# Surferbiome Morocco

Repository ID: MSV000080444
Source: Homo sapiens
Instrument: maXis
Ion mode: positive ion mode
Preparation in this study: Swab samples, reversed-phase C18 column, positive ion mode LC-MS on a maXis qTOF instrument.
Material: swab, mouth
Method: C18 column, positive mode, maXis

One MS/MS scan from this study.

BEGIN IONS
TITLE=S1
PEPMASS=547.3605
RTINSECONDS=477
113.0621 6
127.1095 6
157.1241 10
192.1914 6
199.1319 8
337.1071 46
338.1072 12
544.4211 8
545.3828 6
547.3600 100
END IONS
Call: Fragments with one fitting formula: 113.0621 C6H9O2+. No confident formula. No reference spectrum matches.
